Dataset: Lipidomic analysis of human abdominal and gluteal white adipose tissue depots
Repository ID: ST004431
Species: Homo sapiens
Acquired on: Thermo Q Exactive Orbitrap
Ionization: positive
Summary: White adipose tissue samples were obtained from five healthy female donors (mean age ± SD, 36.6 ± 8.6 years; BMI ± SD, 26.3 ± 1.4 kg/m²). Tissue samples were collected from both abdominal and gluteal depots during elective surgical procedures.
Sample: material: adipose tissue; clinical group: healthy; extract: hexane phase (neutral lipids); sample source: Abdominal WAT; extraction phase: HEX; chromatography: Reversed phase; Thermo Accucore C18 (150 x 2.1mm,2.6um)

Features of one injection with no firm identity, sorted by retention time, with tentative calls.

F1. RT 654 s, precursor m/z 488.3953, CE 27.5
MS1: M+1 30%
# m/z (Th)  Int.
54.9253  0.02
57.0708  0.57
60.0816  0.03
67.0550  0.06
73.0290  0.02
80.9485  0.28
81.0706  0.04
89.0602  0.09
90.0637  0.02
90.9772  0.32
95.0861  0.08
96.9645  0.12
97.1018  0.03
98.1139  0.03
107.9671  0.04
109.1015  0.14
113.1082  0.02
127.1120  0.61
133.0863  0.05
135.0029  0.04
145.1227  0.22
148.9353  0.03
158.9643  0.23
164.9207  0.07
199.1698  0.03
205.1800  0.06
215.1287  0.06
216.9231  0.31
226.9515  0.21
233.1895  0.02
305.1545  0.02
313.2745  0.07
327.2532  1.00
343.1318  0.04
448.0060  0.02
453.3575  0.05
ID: Ion formula C27H54NO6+; adduct and structure open.

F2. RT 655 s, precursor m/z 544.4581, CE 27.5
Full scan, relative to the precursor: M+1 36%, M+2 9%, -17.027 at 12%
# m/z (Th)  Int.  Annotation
57.0707  0.34  C4H9+
60.0439  0.03
67.0550  0.10  C5H7+
69.0706  0.04  C5H9+
69.8966  0.02
71.0863  0.18  C5H11+
80.9485  0.03
81.0356  0.02
81.0705  0.18  C6H9+
83.0861  0.05  C6H11+
85.1018  0.17  C6H13+
90.9773  0.04
95.0861  0.18  C7H11+
96.9647  0.09
105.0704  0.03
109.1017  0.08  C8H13+
121.0765  0.02
127.1121  0.35  C8H15O+
133.0864  0.04
137.1328  0.08  C10H17+
145.1227  0.08  C8H17O2+
150.0948  0.03
155.1432  0.41  C10H19O+
163.0024  0.03
164.9207  0.06
173.1542  0.13  C10H21O2+
177.8918  0.03
229.1434  0.03
229.2178  0.03
233.2114  0.03
355.2847  1.00
383.3158  0.44
463.1890  0.03
527.3921  0.04
540.8542  0.04
ID: Ion formula C31H62NO6+; adduct and structure open. Class: Glycerolipids.

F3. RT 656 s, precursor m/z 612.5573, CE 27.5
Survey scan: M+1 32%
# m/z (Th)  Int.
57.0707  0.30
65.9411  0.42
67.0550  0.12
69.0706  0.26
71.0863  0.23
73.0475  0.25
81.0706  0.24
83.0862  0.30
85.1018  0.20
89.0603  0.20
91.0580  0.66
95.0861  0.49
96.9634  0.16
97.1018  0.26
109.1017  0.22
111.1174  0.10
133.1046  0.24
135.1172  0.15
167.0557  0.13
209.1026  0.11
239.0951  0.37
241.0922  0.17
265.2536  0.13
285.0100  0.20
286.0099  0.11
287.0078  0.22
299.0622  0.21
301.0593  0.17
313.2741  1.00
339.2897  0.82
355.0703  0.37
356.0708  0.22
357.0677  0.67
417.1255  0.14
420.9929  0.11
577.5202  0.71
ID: Ion formula C37H74NO5+; adduct and structure open.

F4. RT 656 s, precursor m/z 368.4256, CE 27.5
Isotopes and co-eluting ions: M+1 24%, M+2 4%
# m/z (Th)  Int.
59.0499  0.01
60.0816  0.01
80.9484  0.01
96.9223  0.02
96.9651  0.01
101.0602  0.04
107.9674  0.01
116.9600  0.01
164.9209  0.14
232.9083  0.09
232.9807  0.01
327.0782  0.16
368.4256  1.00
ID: Best ion formula, uncertain: C25H54N+.

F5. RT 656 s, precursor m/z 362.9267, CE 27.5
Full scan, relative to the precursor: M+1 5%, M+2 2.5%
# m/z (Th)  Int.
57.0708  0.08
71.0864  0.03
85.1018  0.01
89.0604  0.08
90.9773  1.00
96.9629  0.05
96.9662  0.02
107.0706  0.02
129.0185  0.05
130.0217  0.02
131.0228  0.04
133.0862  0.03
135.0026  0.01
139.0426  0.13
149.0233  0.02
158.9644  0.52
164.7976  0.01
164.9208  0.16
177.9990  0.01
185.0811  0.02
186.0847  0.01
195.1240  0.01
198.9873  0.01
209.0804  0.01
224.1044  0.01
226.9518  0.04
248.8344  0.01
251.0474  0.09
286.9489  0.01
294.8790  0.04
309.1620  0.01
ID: Reads as salt cluster ion (C5H5O10Na6+).

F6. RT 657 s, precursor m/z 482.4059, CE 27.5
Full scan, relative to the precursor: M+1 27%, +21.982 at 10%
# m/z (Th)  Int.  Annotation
57.0707  0.09  C4H9+
69.0708  0.04
71.0863  0.11  C5H11+
80.9485  0.09
82.9455  0.03
83.0860  0.03
85.1018  0.06  C6H13+
87.0446  0.03
89.0604  1.00
90.9772  0.09
95.9933  0.03
96.8570  0.02
96.9223  0.04
96.9631  0.07
97.1016  0.03
107.0708  0.10  C4H11O3+
107.9673  0.06
133.0862  0.83
135.0032  0.06
149.1176  0.13  C7H17O3+
151.0968  0.03
164.9207  0.03
177.1126  0.26
195.1233  0.05  C8H19O5+
220.9349  0.10
227.2005  0.04
239.1487  0.06
283.1758  0.25  C12H27O7+
288.9224  0.03
350.1877  0.03
357.1474  0.04
379.2606  0.03
392.0984  0.03
427.1270  0.03
439.1732  0.03
465.4675  0.06
ID: C25H56NO7+; most likely C25H52O7 as [M+NH4]+. No structure assigned. Class: Organooxygen compounds.
Possible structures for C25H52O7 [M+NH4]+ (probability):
15% CCCCCCCCCCCCCOCCOCCOCCOCCOCCOCCO
8% CCCCCCCCCCCC(C)OCCOCCOCCOCCOCCOCCO (in silico)
77% not listed

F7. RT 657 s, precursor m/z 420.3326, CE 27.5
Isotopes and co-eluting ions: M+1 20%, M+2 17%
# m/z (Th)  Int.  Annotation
57.0708  0.27  C4H9+
59.0500  0.08  C3H7O+
60.0816  0.10
66.0492  0.29
66.0513  0.07
69.0706  0.10  C5H9+
71.0863  0.22  C5H11+
80.9485  0.97
83.0862  0.13  C6H11+
85.1018  0.15  C6H13+
89.0603  0.50
90.9772  0.85
93.0702  0.08  C7H9+
95.0862  0.23  C7H11+
96.9224  0.06
96.9633  0.15
107.0861  0.20  C8H11+
107.9674  0.07
109.1017  0.23  C8H13+
121.1016  0.26
133.0861  0.29
135.1171  1.00
149.0240  0.07
149.1329  0.13  C11H17+
151.0968  0.15  C6H15O4+
153.1278  0.22  C10H17O+
158.9643  0.66
164.9207  0.28
171.1381  0.23  C10H19O2+
191.1799  0.27  C14H23+
195.1230  0.80  C8H19O5+
209.1901  0.08  C14H25O+
216.9230  0.53
226.9513  0.20
249.8984  0.10
294.8791  0.12
ID: Best ion formula, uncertain: C22H46NO6+.

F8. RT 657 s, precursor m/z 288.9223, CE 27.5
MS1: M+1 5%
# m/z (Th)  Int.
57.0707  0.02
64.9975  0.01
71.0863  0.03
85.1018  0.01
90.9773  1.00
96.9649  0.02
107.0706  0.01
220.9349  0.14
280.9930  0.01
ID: Likely inorganic or metal-containing ion.

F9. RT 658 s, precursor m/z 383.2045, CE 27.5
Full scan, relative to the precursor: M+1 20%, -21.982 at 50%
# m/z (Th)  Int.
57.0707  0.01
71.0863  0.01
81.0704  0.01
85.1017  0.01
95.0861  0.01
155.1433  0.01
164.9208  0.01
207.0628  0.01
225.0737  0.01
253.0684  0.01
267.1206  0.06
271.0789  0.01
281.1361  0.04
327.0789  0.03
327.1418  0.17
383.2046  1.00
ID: Ion formula C18H32NaO7+; adduct and structure open.

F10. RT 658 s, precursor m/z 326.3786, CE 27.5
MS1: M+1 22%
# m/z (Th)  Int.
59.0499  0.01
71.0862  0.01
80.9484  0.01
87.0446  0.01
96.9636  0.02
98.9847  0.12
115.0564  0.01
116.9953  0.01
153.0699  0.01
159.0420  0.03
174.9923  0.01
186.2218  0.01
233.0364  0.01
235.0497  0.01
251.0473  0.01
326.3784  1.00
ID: Best ion formula, uncertain: C22H48N+.

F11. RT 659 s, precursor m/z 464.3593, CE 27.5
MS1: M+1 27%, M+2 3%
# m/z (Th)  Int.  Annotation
57.0708  0.10  C4H9+
69.0707  0.05  C5H9+
71.0863  0.05  C5H11+
74.0971  0.04
81.0706  0.04  C6H9+
83.0863  0.10  C6H11+
85.1019  0.05  C6H13+
89.0604  0.37
90.9773  0.07
93.0704  0.05  C7H9+
95.0861  0.17  C7H11+
96.9645  0.18
97.0654  0.04  C6H9O+
97.1017  0.04
107.0707  0.04  C4H11O3+
107.0860  0.15  C8H11+
107.9672  0.13
109.1016  0.12  C8H13+
121.1015  0.18
123.9411  0.06
125.0964  0.04  C8H13O+
133.0862  0.43
135.0033  0.05
135.1171  1.00
149.1175  0.08  C7H17O3+
149.1327  0.10  C11H17+
151.0969  0.14  C6H15O4+
153.1276  0.09  C10H17O+
158.9644  0.07
164.9210  0.05
171.1381  0.05  C10H19O2+
177.1124  0.07
191.1797  0.22  C14H23+
195.1230  0.26  C8H19O5+
209.1902  0.05  C14H25O+
239.1492  0.26  C10H23O6+
ID: Best ion formula, uncertain: C24H50NO7+. This spectrum alone may not be enough to confirm it.
Possible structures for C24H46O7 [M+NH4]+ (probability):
48% Tetraethylene glycol di(2-ethylhexanoate), CCCCC(CC)C(=O)OCCOCCOCCOCCOC(=O)C(CC)CCCC
3% 2-[2-[2-(2-octanoyloxyethoxy)ethoxy]ethoxy]ethyl octanoate, CCCCCCCC(=O)OCCOCCOCCOCCOC(=O)CCCCCCC
49% not listed

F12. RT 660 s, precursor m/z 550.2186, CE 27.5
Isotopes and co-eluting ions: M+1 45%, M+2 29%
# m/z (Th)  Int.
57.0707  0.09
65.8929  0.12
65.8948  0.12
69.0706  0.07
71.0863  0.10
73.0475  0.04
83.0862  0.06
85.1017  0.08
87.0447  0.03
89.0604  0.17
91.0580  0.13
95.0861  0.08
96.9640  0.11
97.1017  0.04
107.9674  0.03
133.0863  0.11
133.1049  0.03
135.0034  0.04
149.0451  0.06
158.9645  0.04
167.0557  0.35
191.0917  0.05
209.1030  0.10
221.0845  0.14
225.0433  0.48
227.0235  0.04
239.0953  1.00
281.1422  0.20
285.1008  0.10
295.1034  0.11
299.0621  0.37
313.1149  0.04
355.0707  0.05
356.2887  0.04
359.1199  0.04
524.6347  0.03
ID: Low-mass fragments fit 149.0451 C5H9O5+, 133.0863 C6H13O3+, 95.0861 C7H11+, 89.0604 C4H9O2+, 85.1017 C6H13+, 83.0862 C6H11+, 71.0863 C5H11+, 69.0706 C5H9+. Formula: undetermined. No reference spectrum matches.

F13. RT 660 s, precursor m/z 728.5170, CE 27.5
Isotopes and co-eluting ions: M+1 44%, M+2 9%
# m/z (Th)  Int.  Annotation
57.0708  0.11  C4H9+
69.0706  0.07  C5H9+
71.0863  0.06  C5H11+
79.0549  0.03
81.0706  0.04
83.0862  0.18  C6H11+
85.1018  0.05  C6H13+
87.0446  0.06  C4H7O2+
87.0810  0.03
89.0603  0.79  C4H9O2+
91.0547  0.03
93.0704  0.08  C7H9+
95.0862  0.09  C7H11+
96.9628  0.04
96.9659  0.04
105.0702  0.02
107.0707  0.07  C4H11O3+
107.0860  0.25  C8H11+
109.1016  0.09  C8H13+
119.0860  0.03
121.1015  0.20
121.1229  0.03
123.1170  0.03
133.0862  0.69  C6H13O3+
135.1171  1.00
137.1327  0.03
149.1174  0.12  C7H17O3+
149.1329  0.10  C11H17+
177.1122  0.19  C8H17O4+
191.1797  0.25  C14H23+
239.1492  0.09  C10H23O6+
283.1754  0.08
327.2017  0.06
371.1631  0.05
551.5090  0.03
687.4396  0.03
ID: Best ion formula, uncertain: C36H74NO13+. This spectrum alone may not be enough to confirm it.
Possible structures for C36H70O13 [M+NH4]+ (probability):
12% CCCCCCCCCC(=O)OCCOCCOCCOCCOCCOCCOCCOCCOCCOCCOC(=O)CCCCC
8% CCCCC(CC)C(=O)OCCOCCOCCOCCOCCOCCOCCOCCOCCOCCOC(=O)C(CC)CCCC
4% CCCCCCCC(=O)OCCOCCOCCOCCOCCOCCOCCOCCOCCOCCOC(=O)C(CC)CCCC
76% not listed

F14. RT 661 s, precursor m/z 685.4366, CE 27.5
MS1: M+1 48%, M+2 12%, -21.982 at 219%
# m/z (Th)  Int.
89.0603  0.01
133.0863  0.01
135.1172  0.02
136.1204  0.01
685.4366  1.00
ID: Ion formula C42H63NaO4P+; adduct and structure open. Another ion of the same compound would help confirm this.

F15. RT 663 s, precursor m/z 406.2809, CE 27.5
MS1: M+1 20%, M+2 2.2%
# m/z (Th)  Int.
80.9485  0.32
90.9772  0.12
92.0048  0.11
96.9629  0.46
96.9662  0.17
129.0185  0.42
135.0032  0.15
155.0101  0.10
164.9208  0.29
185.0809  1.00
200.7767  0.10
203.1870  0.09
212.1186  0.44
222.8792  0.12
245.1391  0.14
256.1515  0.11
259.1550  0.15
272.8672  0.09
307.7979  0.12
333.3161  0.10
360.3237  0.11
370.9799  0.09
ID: C20H40NO7+; most likely C20H36O7 as [M+NH4]+. No structure assigned.

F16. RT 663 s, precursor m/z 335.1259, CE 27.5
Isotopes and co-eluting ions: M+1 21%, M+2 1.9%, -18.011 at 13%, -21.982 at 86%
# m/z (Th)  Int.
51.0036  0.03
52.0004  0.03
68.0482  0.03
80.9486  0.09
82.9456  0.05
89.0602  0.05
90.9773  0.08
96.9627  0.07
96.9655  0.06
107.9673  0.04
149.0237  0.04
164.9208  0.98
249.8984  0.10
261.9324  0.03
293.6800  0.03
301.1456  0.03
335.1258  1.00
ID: Ion formula C19H20NaO4+; adduct and structure open. Another ion of the same compound would help confirm this.
